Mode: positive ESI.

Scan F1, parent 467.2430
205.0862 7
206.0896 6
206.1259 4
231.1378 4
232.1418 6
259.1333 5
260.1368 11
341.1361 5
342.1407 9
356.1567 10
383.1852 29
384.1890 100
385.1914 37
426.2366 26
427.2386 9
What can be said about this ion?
Best ion formula, uncertain: C28H35O6+. A better scan would help confirm this. Some main peaks are unassigned, so the spectrum may be mixed. RT = 329 s

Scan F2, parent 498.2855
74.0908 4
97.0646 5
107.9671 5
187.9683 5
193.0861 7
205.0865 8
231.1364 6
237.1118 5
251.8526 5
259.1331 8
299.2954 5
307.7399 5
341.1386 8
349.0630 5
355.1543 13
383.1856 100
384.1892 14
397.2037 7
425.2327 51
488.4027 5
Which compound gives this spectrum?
Best ion formula, uncertain: C29H40NO6+. Estimated probability 0.62. RT = 329 s.
Annotated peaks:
97.0646 C6H9O+
193.0861 C11H13O3+
205.0865 C12H13O3+
237.1118 C13H17O4+
259.1331 C16H19O3+
341.1386 C20H21O5+
355.1543 C21H23O5+
383.1856 C23H27O5+
425.2327 C26H33O5+ (loss of C3H7NO)

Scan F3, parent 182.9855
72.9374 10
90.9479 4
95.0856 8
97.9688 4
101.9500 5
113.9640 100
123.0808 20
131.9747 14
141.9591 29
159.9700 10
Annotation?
Reads as inorganic or metal-containing ion. Estimated probability 0.80. RT = 329 s

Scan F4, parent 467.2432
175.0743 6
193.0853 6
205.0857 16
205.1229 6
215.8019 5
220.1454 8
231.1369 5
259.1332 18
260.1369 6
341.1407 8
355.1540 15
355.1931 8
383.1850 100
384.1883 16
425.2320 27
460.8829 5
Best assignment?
Best ion formula, uncertain: C28H35O6+. Estimated probability 0.84. RT = 332 s.
Annotated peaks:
193.0853 C11H13O3+
205.0857 C12H13O3+
205.1229 C13H17O2+
259.1332 C16H19O3+
341.1407 C20H21O5+
355.1540 C21H23O5+
383.1850 C23H27O5+ (loss of C5H8O)
425.2320 C26H33O5+ (loss of C2H2O)

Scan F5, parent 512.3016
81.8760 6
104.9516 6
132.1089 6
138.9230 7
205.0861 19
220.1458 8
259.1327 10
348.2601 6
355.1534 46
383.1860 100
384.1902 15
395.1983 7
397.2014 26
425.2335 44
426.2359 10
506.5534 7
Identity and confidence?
Best ion formula, uncertain: C30H42NO6+. Estimated probability 0.55. RT = 333 s.
Annotated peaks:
205.0861 C12H13O3+
259.1327 C16H19O3+
355.1534 C21H23O5+
383.1860 C23H27O5+
397.2014 C24H29O5+
425.2335 C26H33O5+ (loss of C4H9NO)

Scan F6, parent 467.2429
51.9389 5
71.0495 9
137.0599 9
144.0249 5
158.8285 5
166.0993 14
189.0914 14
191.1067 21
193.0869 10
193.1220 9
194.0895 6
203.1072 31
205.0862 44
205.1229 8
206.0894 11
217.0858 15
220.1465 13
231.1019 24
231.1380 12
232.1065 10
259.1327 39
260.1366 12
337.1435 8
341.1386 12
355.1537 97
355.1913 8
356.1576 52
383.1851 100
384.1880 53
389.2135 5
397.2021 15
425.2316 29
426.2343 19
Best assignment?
Likely formula C28H34O6 ([M+H]+, ion C28H35O6+). Estimated probability 0.76. RT = 334 s.
Annotated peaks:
71.0495 C4H7O+
137.0599 C8H9O2+
166.0993 C10H14O2+•
189.0914 C12H13O2+
191.1067 C12H15O2+
193.0869 C11H13O3+
193.1220 C12H17O2+
203.1072 C13H15O2+
205.0862 C12H13O3+
205.1229 C13H17O2+
217.0858 C13H13O3+
220.1465 C14H20O2+•
231.1019 C14H15O3+
231.1380 C15H19O2+
259.1327 C16H19O3+
337.1435 C21H21O4+
341.1386 C20H21O5+
355.1537 C21H23O5+
355.1913 C22H27O4+
383.1851 C23H27O5+ (loss of C5H8O)
389.2135 C26H29O3+ (loss of C2H6O3)
397.2021 C24H29O5+ (loss of C4H6O)
425.2316 C26H33O5+ (loss of C2H2O)

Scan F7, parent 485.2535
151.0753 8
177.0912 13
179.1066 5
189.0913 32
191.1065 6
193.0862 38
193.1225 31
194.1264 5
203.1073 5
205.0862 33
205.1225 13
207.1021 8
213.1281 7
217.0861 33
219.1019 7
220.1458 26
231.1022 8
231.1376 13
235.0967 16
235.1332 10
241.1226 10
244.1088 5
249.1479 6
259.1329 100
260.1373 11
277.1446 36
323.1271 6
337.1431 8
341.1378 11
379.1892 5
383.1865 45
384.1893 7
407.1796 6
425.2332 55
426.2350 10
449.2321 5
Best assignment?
Likely formula C28H36O7 ([M+H]+, ion C28H37O7+). Estimated probability 0.89. RT = 334 s.
Structure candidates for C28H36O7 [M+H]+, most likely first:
CCCc1c(OCCCOc2ccc(C(C)=O)c(OC)c2CCC)ccc2c1OC(C(=O)O)CC2 0.39
none of these 0.61
Annotated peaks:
151.0753 C9H11O2+
177.0912 C11H13O2+
179.1066 C11H15O2+
189.0913 C12H13O2+
191.1065 C12H15O2+
193.0862 C11H13O3+
193.1225 C12H17O2+
203.1073 C13H15O2+
205.0862 C12H13O3+
205.1225 C13H17O2+
207.1021 C12H15O3+
213.1281 C15H17O+
217.0861 C13H13O3+
219.1019 C13H15O3+
220.1458 C14H20O2+•
231.1022 C14H15O3+
231.1376 C15H19O2+
235.0967 C13H15O4+
235.1332 C14H19O3+
241.1226 C16H17O2+
249.1479 C15H21O3+
259.1329 C16H19O3+
277.1446 C16H21O4+
323.1271 C20H19O4+
337.1431 C21H21O4+
341.1378 C20H21O5+
383.1865 C23H27O5+
425.2332 C26H33O5+ (loss of C2H4O2)
449.2321 C28H33O5+ (loss of 2 H2O)

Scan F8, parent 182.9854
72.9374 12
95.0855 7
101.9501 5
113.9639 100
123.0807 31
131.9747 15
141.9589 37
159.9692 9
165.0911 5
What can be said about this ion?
Reads as inorganic or metal-containing ion. Estimated probability 0.80. RT = 335 s

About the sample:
Species: Homo sapiens
MS platform: Q Exactive
Study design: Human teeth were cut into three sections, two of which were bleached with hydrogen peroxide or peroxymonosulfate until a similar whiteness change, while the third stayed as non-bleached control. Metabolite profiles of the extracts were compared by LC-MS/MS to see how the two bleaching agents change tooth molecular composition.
Material: tooth crown (enamel and dentin)
Treatment: peroxymonosulfate bleaching
Method: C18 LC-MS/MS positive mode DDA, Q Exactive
Project: phase 3 300 human teeth samples
Keywords: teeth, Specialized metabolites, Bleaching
